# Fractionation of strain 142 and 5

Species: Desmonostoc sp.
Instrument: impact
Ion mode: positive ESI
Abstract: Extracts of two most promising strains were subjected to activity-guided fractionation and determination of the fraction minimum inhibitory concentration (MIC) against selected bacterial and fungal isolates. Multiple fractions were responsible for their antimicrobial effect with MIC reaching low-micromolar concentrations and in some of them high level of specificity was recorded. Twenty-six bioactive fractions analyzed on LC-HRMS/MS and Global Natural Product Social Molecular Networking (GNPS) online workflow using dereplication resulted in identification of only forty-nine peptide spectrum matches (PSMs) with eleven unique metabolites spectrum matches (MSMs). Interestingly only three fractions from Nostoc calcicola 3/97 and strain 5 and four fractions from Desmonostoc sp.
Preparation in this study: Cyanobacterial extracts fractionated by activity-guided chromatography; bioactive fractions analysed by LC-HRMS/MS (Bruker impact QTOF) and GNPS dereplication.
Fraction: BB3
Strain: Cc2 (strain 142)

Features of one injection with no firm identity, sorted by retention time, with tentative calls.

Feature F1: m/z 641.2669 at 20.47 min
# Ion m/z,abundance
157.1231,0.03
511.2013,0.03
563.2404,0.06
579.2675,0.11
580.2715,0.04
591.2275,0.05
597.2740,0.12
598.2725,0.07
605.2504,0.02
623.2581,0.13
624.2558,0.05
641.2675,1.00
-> Neutral losses: H2O to 623.2581, 2 H2O to 605.2504, CO2 to 597.2740.

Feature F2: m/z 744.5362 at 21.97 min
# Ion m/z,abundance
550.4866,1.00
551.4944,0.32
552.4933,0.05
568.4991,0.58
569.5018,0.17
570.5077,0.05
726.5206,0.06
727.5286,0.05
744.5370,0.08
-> Neutral losses: C6H8O6 to 568.4991. Candidate ion formulas, none certain: C44H75NO6P+ 0.12.

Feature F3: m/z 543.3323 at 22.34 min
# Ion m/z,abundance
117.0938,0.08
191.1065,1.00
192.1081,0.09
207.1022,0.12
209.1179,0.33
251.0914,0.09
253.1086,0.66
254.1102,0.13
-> Candidate ion formulas, none certain: C25H52O10P+ 0.14; C32H47O7+ 0.10.

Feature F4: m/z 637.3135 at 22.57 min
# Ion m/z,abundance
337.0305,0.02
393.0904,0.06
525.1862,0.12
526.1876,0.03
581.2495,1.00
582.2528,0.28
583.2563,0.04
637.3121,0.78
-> Neutral losses: C4H8 to 581.2495. Candidate ion formulas, none certain: C27H50NaO15+ 0.09.

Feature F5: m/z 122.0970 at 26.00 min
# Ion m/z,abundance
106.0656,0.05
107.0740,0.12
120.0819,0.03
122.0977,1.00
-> [M+H]+ of C8H11N; a weak lead is N,N-Dimethylaniline, CN(C)c1ccccc1 or something close to it.
Candidates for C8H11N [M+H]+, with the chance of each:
  N,N-Dimethylaniline, CN(C)c1ccccc1 0.38
  2,4,6-Trimethylpyridine, Cc1cc(C)nc(C)c1 0.05
  other 0.57
Peak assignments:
  m/z 122.0977 C8H12N+ precursor
  m/z 106.0656 C7H8N+ (loss of CH4)

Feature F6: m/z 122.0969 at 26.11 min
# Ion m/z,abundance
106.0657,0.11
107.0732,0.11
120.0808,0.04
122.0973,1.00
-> [M+H]+ of C8H11N; a weak lead is N,N-Dimethylaniline, CN(C)c1ccccc1 or something close to it.
Candidates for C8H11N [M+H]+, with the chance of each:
  N,N-Dimethylaniline, CN(C)c1ccccc1 0.38
  2,4,6-Trimethylpyridine, Cc1cc(C)nc(C)c1 0.05
  other 0.57
Peak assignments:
  m/z 122.0973 C8H12N+ precursor
  m/z 106.0657 C7H8N+ (loss of CH4)

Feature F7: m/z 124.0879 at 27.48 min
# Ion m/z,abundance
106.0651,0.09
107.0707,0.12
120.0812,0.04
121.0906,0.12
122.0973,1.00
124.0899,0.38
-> Ion formula probably C6H10N3+. This spectrum alone may not be enough to confirm it.

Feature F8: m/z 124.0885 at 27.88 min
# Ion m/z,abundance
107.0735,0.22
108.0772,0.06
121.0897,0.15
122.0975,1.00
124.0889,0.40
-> Ion formula probably C6H10N3+.

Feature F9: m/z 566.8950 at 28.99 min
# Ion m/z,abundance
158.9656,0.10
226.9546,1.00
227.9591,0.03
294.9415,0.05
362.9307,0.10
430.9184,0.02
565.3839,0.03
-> Reads as inorganic or metal-containing ion.
